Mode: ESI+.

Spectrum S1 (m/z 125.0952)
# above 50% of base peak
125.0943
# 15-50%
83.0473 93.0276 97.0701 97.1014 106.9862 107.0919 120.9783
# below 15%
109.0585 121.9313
Ion C8H13O+, likely [M+H]+ of C8H12O; structure open. RT = 3.0 min

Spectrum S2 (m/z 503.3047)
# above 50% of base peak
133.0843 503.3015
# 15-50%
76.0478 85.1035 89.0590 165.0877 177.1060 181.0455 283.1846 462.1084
Ion formula C22H47O12+; adduct and structure open. A better scan would help confirm this. Some main peaks are unassigned, so the spectrum may be mixed. RT = 3.0 min

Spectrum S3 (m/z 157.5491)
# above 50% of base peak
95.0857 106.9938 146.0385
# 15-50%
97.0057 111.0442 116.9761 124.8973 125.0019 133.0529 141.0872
Not annotated. RT = 3.0 min

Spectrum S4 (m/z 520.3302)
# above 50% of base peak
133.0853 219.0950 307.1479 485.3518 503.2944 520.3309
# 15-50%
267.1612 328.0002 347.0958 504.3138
Best ion formula, uncertain: C22H50NO12+. A better scan would help confirm this. Some main peaks are unassigned, so the spectrum may be mixed. RT = 3.0 min

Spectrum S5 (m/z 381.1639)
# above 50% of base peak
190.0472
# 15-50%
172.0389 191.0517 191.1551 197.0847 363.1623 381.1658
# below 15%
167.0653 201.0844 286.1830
Best ion formula, uncertain: C21H26NaO5+. A better scan would help confirm this. Some main peaks are unassigned, so the spectrum may be mixed. RT = 3.1 min

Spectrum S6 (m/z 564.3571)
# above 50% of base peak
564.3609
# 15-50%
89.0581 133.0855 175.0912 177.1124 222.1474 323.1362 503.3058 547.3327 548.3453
Best ion formula, uncertain: C24H54NO13+. RT = 3.1 min

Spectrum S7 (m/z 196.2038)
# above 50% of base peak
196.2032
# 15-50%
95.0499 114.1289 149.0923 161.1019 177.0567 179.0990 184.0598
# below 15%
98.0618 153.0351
No annotation. RT = 3.1 min

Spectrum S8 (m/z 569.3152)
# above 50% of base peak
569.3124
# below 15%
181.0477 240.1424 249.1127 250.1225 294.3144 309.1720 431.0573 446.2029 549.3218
Best ion formula, uncertain: C24H50NaO13+. This ion alone may not settle the call. RT = 3.1 min

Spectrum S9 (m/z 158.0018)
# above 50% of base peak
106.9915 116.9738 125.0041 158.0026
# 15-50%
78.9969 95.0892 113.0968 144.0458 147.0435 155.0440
Formula candidates: C4H4N3O2S+ (27% of fragment height). RT = 3.1 min

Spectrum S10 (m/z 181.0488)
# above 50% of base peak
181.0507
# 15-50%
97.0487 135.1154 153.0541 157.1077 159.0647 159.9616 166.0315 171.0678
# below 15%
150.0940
Losses from the precursor: CO to 153.0541. RT = 3.1 min

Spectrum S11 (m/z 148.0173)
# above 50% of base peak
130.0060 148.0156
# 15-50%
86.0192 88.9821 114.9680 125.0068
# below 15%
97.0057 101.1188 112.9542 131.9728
Losses from the precursor: H2O to 130.0060. Formula candidates: C3H6N3O2S+ (24% of fragment height). RT = 3.1 min

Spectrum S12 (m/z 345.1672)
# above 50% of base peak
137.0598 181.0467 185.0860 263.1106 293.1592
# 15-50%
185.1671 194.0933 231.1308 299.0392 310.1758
Best ion formula, uncertain: C20H25O5+. A better scan would help confirm this. Some main peaks are unassigned, so the spectrum may be mixed. RT = 3.1 min

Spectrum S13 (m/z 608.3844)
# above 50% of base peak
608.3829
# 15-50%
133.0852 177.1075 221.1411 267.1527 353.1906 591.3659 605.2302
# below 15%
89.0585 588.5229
Best ion formula, uncertain: C26H58NO14+. A better scan would help confirm this. RT = 3.2 min

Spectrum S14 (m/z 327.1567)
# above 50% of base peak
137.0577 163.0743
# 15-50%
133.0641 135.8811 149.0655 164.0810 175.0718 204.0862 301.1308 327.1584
Best ion formula, uncertain: C20H23O4+. A better scan would help confirm this. Some main peaks are unassigned, so the spectrum may be mixed. RT = 3.2 min

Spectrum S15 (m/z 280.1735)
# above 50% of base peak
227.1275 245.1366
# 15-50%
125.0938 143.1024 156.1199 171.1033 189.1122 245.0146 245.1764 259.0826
A weak lead: MG 9:1;O2, C12H22O6, [M+NH4]+. Some main peaks are unassigned, so the spectrum may be mixed. RT = 3.2 min

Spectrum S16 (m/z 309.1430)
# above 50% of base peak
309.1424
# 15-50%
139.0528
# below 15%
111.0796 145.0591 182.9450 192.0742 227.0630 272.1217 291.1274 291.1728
Best ion formula, uncertain: C15H21N2O5+. A better scan would help confirm this. RT = 3.2 min

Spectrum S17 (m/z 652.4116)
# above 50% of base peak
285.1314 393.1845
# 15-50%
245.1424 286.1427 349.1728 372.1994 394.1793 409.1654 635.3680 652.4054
Best ion formula, uncertain: C28H62NO15+. This ion alone may not settle the call. RT = 3.2 min

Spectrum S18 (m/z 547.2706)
# above 50% of base peak
285.1299 [C12H22NaO6+]
# 15-50%
286.1344
# below 15%
167.0718 175.1202 267.1508 282.1017 283.1161 287.1371 319.0994 547.2659 [precursor]
Best ion formula, uncertain: C24H44NaO12+. This ion alone may not settle the call. (p = 0.67). RT = 3.2 min

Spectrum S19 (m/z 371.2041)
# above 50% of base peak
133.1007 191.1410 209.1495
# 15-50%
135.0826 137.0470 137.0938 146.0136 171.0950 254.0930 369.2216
Best ion formula, uncertain: C19H31O7+. A better scan would help confirm this. Some main peaks are unassigned, so the spectrum may be mixed. RT = 3.2 min

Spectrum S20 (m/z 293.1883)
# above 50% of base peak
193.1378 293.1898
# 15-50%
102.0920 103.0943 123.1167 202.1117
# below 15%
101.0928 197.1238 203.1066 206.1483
Small ions: 123.1167 C9H15+, 102.0920 C5H12NO+. RT = 3.3 min

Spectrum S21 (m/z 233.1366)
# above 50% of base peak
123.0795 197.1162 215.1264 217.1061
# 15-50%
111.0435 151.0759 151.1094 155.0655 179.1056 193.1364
Best ion formula, uncertain: C11H21O5+. A better scan would help confirm this. RT = 3.3 min

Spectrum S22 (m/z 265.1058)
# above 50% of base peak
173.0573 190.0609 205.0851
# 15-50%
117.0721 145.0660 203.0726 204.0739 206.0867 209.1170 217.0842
Ion formula C14H17O5+; adduct and structure open. RT = 3.3 min

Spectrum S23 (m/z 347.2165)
# above 50% of base peak
170.1530 [C10H20NO+ (C6H11NO5 lost)] 214.1787 [C12H24NO2+ (C4H7NO4 lost)]
# 15-50%
215.1800
# below 15%
159.8780 171.1557 177.0891 178.0883 195.1000 237.0985 347.2162 [precursor]
Best ion formula, uncertain: C16H31N2O6+. Class: Carboxylic acids and derivatives. (p = 0.57). RT = 3.3 min.
Ranked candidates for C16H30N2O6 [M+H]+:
  CCCCCCCC(=O)NCCN(CCOCC(=O)O)CC(=O)O: 38%
  not listed: 62%

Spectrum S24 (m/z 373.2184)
# above 50% of base peak
211.1676 [C13H23O2+ (C6H10O5 lost)]
# 15-50%
109.1005 [C8H13+] 135.1161 [C10H15+] 151.1470 [C11H19+] 193.1573 [C13H21O+ (C6H12O6 lost)] 212.1741
# below 15%
133.0781 133.0968 137.0937 263.0828
Best ion formula, uncertain: C19H33O7+. (p = 0.54). RT = 3.3 min

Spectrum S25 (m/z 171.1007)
# above 50% of base peak
97.1005 [C7H13+ (C2H2O3 lost)] 125.0950 [C8H13O+ (CH2O2 lost)]
# 15-50%
83.0837 107.0851 [C8H11+ (CH2O2 + H2O lost)] 126.0966 135.0777 153.0894 [C9H13O2+ (H2O lost)]
# below 15%
93.0709 98.1008 109.1022
Ion formula C9H15O3+; adduct and structure open. A better scan would help confirm this. (p = 0.96). RT = 3.3 min.
Ranked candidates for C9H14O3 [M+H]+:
  3-butyl-3-methyloxolane-2,5-dione, CCCCC1(C)CC(=O)OC1=O: 5%
  3,3,4,4-tetramethyloxane-2,6-dione, CC1(C)CC(=O)OC(=O)C1(C)C: 4%
  3-methyl-3-propyloxane-2,6-dione, CCCC1(C)CCC(=O)OC1=O: 3%
  not listed: 88%

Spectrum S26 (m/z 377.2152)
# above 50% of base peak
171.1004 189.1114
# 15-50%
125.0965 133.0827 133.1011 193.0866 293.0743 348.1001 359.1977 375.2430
Best ion formula, uncertain: C18H33O8+. A better scan would help confirm this. Some main peaks are unassigned, so the spectrum may be mixed. RT = 3.3 min

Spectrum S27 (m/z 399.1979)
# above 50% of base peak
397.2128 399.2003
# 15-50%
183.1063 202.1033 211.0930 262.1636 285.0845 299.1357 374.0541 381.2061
Ion formula C18H32NaO8+; adduct and structure open. This ion alone may not settle the call. Some main peaks are unassigned, so the spectrum may be mixed. RT = 3.4 min

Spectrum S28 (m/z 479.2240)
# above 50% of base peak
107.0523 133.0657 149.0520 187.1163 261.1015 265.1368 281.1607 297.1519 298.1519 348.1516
Best ion formula, uncertain: C25H35O9+. The call may need more than this one scan. Some main peaks are unassigned, so the spectrum may be mixed. RT = 3.4 min

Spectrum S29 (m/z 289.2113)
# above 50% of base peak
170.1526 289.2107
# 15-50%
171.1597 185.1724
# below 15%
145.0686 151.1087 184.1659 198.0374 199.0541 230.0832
Ion C14H29N2O4+, likely [M+H]+ of C14H28N2O4; structure open. RT = 3.4 min

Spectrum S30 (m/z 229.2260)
# above 50% of base peak
184.1681 [C11H22NO+ (C2H7N lost)] 229.2268 [precursor]
# 15-50%
185.1726
# below 15%
86.0966 [C5H12N+ (C8H17NO lost)] 119.0859 [C9H11+ (C4H18N2O lost)] 127.1098 149.0641 167.0652 185.1211 186.1439
[M+H]+ of C13H28N2O; best candidate, uncertain: N-[3-(dimethylamino)propyl]octanamide, CCCCCCCC(=O)NCCCN(C)C. A better scan would help confirm this. (p = 0.68). RT = 3.4 min.
Ranked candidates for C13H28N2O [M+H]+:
  N-[3-(dimethylamino)propyl]octanamide, CCCCCCCC(=O)NCCCN(C)C: 68%
  not listed: 32%

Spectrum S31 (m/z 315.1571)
# above 50% of base peak
107.0488 [C7H7O+] 133.0639 [C9H9O+ (C10H14O3 lost)]
# 15-50%
108.0478 134.0623 149.0603 [C9H9O2+ (C10H14O2 lost)] 191.1038 297.1432
# below 15%
121.0663 123.1211 177.0942
Ion C19H23O4+, likely [M+H]+ of C19H22O4; structure open. (p = 0.82). RT = 3.4 min.
Ranked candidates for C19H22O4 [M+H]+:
  Platyphyllonol, O=C(CCc1ccc(O)cc1)CC(O)CCc1ccc(O)cc1: 13%
  not listed: 87%

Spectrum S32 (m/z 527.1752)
# above 50% of base peak
181.0494 [C9H9O4+]
# 15-50%
185.0789 199.0609 [C9H11O5+] 343.1006 [C15H19O9+ (C9H12O4 lost)]
# below 15%
182.0506 184.1680 251.0884 283.1576 309.2147 456.2693
Ion C24H31O13+, likely [M+H]+ of C24H30O13; structure open. (p = 0.82). RT = 3.4 min.
Ranked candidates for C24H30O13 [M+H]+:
  COc1cc(C(=O)OCC2OC(Oc3cc(OC)c(OC)c(OC)c3)C(O)C(O)C2O)cc(OC)c1O: 20%
  COc1cc(OC)c(OC2OC(COC(=O)c3cc(OC)c(O)c(OC)c3)C(O)C(O)C2O)c(OC)c1 (in silico): 3%
  not listed: 77%

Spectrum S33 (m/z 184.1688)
# above 50% of base peak
184.1689 [precursor]
# 15-50%
156.1369 [C9H18NO+ (C2H4 lost)]
# below 15%
127.1122 [C8H15O+ (C3H7N lost)] 157.1397 172.0988 181.1016
Best ion formula, uncertain: C11H22NO+. The call may need more than this one scan. (p = 0.81). RT = 3.4 min

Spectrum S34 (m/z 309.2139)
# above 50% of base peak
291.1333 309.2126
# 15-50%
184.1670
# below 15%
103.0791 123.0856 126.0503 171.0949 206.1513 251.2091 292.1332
Best ion formula, uncertain: C15H30N2NaO3+. RT = 3.4 min

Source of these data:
Species: Homo sapiens
Acquired on: maXis
Preparation in this study: Moist swabs (50% ethanol) extracted in ethanol-water 1:1; reverse phase C18 LC, positive electrospray on a maXis Impact HD QTOF; amitriptyline as internal standard.
Method: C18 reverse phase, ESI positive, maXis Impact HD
Extract: ethanol-water (1:1)
Clinical group: healthy
Material: skin swab, thumb
Project: Forensic study, swabs of hands and objects, 80 volunteers.
